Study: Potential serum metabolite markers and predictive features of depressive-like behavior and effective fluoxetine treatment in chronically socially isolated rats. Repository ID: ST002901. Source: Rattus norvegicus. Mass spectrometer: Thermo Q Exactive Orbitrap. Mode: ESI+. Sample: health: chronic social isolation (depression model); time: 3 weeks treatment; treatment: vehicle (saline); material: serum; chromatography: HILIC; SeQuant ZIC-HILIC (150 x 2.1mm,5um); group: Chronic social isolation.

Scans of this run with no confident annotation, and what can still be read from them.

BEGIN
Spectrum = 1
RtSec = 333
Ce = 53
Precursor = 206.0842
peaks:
* 59.050 | 100% [C3H7O+ (loss of C5H9NO2S)]
* 58.995 | 79% [C2H3S+ (loss of C6H13NO3)]
* 148.043 | 70% [C5H10NO2S+ (loss of C3H6O)]
* 195.782 | 57%
* 145.143 | 45%
* 120.980 | 44%
* 129.062 | 43%
* 119.972 | 42%
END
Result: Best ion formula, uncertain: C8H16NO3S+. Confidence 0.71.

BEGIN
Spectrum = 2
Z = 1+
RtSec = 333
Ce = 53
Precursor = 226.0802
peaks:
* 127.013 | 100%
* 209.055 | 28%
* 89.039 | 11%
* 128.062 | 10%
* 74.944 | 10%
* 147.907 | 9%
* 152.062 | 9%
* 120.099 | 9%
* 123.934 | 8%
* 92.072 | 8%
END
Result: Ion formula C12H15ClNO+; adduct and structure open. The selected precursor is its M+2 isotope peak.

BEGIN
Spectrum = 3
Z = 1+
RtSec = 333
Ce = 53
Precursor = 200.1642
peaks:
* 200.165 | 100% [precursor]
* 84.081 | 74% [C5H10N+ (loss of C6H12O2)]
* 58.065 | 66% [C3H8N+ (loss of C8H14O2)]
* 121.102 | 56% [C9H13+ (loss of C2H9NO2)]
* 183.191 | 51%
* 83.904 | 48%
* 59.049 | 44% [C3H7O+ (loss of C8H15NO)]
* 83.049 | 44% [C5H7O+ (loss of C6H15NO)]
* 66.020 | 40%
* 53.043 | 37%
END
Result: Best ion formula, uncertain: C11H22NO2+. Confidence 0.83.

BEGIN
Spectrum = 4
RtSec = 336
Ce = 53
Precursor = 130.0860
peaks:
* 84.081 | 100% [C5H10N+ (loss of CH2O2)]
* 84.044 | 80% [C4H6NO+ (loss of C2H6O)]
* 57.070 | 74% [C4H9+ (loss of C2H3NO2)]
* 106.989 | 43%
* 50.010 | 36%
* 51.010 | 35% [C3HN+•]
END
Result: Likely formula C6H11NO2 ([M+H]+, ion C6H12NO2+). Confidence 0.85. The spectrum may be mixed.
Chance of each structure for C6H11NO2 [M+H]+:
- 0.20 Pipecolic acid, O=C(O)C1CCCCN1
- 0.04 cycloleucine, NC1(C(=O)O)CCCC1
- 0.04 2-imino-3-methylpentanoic acid, CCC(C)C(=N)C(=O)O
- 0.03 N-(2-methylpropyl)-2-oxoacetamide, CC(C)CNC(=O)C=O
- 0.69 something else

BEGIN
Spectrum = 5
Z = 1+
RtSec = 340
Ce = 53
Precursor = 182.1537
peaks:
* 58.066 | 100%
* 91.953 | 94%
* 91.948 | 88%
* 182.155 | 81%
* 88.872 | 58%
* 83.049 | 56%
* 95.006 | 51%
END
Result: Best ion formula, uncertain: C11H20NO+. Some main peaks are unassigned, so the spectrum may be mixed.

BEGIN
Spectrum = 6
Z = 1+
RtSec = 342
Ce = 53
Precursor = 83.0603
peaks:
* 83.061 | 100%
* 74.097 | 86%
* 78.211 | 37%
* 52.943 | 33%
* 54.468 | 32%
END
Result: Ion formula C4H7N2+; adduct and structure open. This scan alone may not settle the call. Some main peaks are unassigned, so the spectrum may be mixed.

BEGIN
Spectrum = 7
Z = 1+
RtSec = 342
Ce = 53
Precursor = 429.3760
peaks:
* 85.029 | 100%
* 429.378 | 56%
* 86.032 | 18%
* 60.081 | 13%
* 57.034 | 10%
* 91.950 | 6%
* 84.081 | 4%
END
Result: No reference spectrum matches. No formula scored well.

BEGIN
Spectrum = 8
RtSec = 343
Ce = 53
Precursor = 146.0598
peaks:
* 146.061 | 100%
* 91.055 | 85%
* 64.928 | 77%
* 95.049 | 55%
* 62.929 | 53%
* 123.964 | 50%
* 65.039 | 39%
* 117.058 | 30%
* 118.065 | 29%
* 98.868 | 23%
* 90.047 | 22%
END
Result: Ion formula C9H8NO+; adduct and structure open.

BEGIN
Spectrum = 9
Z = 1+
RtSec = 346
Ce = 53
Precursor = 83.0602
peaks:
* 56.050 | 100% [C3H6N+ (loss of HCN)]
* 74.097 | 30%
* 55.980 | 22%
* 64.959 | 22%
END
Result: Likely formula C4H6N2 ([M+H]+, ion C4H7N2+). Confidence 0.77.
Chance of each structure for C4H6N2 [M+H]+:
- 0.41 Fomepizole, Cc1cn[nH]c1
- 0.12 1-Methylimidazole, Cn1ccnc1
- 0.06 4-methylimidazole, Cc1cnc[nH]1
- 0.41 something else

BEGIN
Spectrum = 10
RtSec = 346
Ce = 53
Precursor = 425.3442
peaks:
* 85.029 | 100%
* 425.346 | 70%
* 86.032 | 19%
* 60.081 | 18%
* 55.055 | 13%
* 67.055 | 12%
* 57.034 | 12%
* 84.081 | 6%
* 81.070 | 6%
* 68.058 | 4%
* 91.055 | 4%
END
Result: Ion formula C25H46NO4+; adduct and structure open. The selected precursor is its M+1 isotope peak. Confidence 0.94.

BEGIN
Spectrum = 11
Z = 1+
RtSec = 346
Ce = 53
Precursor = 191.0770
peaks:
* 61.040 | 100%
* 91.950 | 84%
* 88.039 | 61% [C3H6NO2+ (loss of C2H5N3O2)]
* 185.167 | 37%
END
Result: Best ion formula, uncertain: C5H11N4O4+. Likely class: Carboxylic acids and derivatives. Confidence 0.89.

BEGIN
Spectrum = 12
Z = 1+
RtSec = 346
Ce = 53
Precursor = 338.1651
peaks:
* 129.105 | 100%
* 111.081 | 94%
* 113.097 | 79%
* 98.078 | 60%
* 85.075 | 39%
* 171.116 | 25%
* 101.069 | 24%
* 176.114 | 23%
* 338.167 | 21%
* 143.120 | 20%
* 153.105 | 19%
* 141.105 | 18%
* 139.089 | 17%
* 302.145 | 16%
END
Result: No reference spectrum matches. No formula scored well. Mass differences fit 2 H2O to 302.145, C6H10O5 to 176.114.

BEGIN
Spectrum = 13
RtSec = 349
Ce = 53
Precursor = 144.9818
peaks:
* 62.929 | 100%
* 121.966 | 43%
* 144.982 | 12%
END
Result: Reads as inorganic or metal-containing ion. Confidence 0.80.

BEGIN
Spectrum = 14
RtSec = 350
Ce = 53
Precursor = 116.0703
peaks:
* 70.065 | 100% [C4H8N+ (loss of CH2O2)]
* 71.013 | 34% [C3H3O2+ (loss of C2H7N)]
* 88.040 | 20% [C3H6NO2+ (loss of C2H4)]
* 116.071 | 19% [precursor]
* 91.952 | 6%
* 92.956 | 4%
END
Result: Likely formula C5H9NO2 ([M+H]+, ion C5H10NO2+). Likely class: Carboxylic acids and derivatives. Confidence 0.88.
Chance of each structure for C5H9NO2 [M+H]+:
- 0.41 Proline, O=C(O)C1CCCN1
- 0.59 something else

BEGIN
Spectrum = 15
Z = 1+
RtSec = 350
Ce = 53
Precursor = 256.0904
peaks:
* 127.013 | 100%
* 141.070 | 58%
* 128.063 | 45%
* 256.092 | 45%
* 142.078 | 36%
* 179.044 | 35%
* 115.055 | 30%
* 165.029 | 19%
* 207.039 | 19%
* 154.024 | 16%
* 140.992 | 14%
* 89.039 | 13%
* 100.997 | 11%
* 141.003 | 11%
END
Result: Best ion formula, uncertain: C13H17ClNO2+. The selected precursor is its M+2 isotope peak.

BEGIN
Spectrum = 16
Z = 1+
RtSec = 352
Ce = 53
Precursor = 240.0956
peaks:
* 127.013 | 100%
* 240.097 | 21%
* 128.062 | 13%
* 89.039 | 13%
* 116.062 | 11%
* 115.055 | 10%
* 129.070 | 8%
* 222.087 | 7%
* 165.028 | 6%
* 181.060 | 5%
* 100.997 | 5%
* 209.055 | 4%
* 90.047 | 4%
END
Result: Ion formula C13H17ClNO+; adduct and structure open. The selected precursor is its M+2 isotope peak.

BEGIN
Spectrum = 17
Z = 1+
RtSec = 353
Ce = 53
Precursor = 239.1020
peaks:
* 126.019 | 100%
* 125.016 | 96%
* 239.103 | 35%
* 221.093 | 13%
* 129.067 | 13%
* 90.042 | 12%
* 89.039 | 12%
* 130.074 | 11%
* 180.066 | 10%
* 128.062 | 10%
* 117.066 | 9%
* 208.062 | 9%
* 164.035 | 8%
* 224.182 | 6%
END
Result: Ion formula C13H17ClNO+; adduct and structure open. The selected precursor is its M+1 isotope peak.

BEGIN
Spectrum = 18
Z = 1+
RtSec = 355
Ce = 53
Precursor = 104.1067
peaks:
* 104.107 | 100% [precursor]
* 60.081 | 56% [C3H10N+ (loss of C2H4O)]
* 58.066 | 26% [C3H8N+ (loss of C2H6O)]
* 59.073 | 3%
END
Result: [M]+ of C5H14NO; a weak lead is Choline, C[N+](C)(C)CCO or something close to it. Likely class: Organonitrogen compounds. Confidence 0.62.
Chance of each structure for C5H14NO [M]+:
- 0.47 Choline, C[N+](C)(C)CCO
- 0.53 something else

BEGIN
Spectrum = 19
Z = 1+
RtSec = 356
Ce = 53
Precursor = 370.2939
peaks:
* 85.029 | 100% [C4H5O2+]
* 370.296 | 40% [precursor]
* 60.081 | 11% [C3H10N+]
* 57.034 | 10% [C3H5O+]
* 55.055 | 7% [C4H7+]
* 84.081 | 5% [C5H10N+]
* 67.055 | 5% [C5H7+]
* 79.054 | 4% [C6H7+]
END
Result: Likely formula C21H40NO4 ([M]+, ion C21H40NO4+). Likely class: Fatty Acyls. Confidence 0.86.

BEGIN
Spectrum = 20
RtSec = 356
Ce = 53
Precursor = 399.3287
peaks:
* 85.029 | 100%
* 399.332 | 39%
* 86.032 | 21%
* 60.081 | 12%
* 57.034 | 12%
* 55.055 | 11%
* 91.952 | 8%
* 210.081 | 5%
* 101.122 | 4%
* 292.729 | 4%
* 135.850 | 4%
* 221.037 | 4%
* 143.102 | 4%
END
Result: Best ion formula, uncertain: C23H44NO4+. The selected precursor is its M+1 isotope peak. Confidence 0.69.

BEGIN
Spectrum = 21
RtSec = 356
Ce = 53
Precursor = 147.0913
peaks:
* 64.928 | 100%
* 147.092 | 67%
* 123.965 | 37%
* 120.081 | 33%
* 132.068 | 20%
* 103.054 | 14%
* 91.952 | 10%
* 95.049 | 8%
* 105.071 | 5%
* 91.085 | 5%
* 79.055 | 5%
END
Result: Best ion formula, uncertain: C9H11N2+.

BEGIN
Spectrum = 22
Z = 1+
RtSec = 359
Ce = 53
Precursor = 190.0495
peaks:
* 162.055 | 100% [C9H8NO2+ (loss of CO)]
* 116.050 | 65% [C8H6N+ (loss of C2H2O3)]
* 89.039 | 56% [C7H5+ (loss of C3H3NO3)]
* 190.050 | 25% [precursor]
* 134.060 | 8% [C8H8NO+ (loss of C2O2)]
* 91.950 | 6%
END
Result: [M+H]+ of C10H7NO3, probably Kynurenic acid, O=C(O)c1cc(=O)c2ccccc2[nH]1. Confidence 0.81.
Chance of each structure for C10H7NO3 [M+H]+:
- 0.81 Kynurenic acid, O=C(O)c1cc(=O)c2ccccc2[nH]1
- 0.03 8-hydroxy-2-quinolinecarboxylic acid, O=C(O)c1ccc2cccc(O)c2n1
- 0.16 something else

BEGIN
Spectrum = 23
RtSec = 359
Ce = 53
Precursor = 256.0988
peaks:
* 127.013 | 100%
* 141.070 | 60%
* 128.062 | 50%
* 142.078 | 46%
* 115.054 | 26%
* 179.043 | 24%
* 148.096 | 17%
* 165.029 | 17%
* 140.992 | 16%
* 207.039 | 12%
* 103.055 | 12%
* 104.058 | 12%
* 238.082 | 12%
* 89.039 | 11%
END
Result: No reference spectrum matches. No formula scored well. The spectrum may be mixed.

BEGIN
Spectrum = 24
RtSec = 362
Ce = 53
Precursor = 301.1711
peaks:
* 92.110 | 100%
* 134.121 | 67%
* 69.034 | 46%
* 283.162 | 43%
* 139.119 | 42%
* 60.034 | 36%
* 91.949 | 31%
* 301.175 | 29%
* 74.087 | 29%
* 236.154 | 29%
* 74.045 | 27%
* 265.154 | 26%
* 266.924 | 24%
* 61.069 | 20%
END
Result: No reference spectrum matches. No formula scored well. Mass differences fit H2O to 283.162, C6H10O5 to 139.119.

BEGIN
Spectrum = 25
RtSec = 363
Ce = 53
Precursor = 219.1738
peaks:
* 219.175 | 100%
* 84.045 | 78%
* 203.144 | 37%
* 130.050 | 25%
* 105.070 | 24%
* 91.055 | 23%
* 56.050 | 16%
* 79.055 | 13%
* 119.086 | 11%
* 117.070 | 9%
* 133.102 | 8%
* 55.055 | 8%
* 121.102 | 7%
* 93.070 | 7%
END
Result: Ion formula C15H23O+; adduct and structure open. The spectrum may be mixed.

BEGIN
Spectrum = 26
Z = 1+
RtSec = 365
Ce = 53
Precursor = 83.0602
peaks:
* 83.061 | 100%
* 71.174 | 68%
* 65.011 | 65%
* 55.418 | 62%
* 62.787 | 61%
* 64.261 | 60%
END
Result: Ion formula C4H7N2+; adduct and structure open. This scan alone may not settle the call. Some main peaks are unassigned, so the spectrum may be mixed.

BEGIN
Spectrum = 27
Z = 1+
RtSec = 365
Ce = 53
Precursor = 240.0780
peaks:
* 127.013 | 100%
* 125.016 | 35% [C7H6Cl+ (loss of C5H9NO2)]
* 141.070 | 26% [C11H9+ (loss of CH6ClNO2)]
* 128.062 | 25% [C10H8+•]
* 115.054 | 21% [C9H7+ (loss of C3H8ClNO2)]
* 142.078 | 18% [C11H10+•]
* 89.039 | 13% [C7H5+ (loss of C5H10ClNO2)]
* 116.063 | 12% [C9H8+•]
* 177.048 | 11% [C11H10Cl+ (loss of CH5NO2)]
* 205.042 | 11% [C12H10ClO+ (loss of H2O + NH3)]
* 240.075 | 9%
* 163.031 | 8% [C10H8Cl+ (loss of C2H7NO2)]
* 222.086 | 8%
* 165.029 | 7%
END
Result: Ion formula C12H15ClNO2+; adduct and structure open. Confidence 1.00.

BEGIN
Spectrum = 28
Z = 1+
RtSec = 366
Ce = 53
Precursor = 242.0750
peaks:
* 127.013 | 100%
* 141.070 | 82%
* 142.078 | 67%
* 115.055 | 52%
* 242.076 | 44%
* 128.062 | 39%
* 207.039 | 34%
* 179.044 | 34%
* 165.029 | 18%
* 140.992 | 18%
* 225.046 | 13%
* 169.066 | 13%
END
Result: Likely formula C12H14ClNO2 ([M+H]+, ion C12H15ClNO2+). The selected precursor is its M+2 isotope peak. Confidence 0.92.

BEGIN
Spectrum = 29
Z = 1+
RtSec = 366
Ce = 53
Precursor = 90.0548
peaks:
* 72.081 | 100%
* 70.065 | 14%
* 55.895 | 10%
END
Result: Ion formula C3H8NO2+; adduct and structure open. Some main peaks are unassigned, so the spectrum may be mixed.
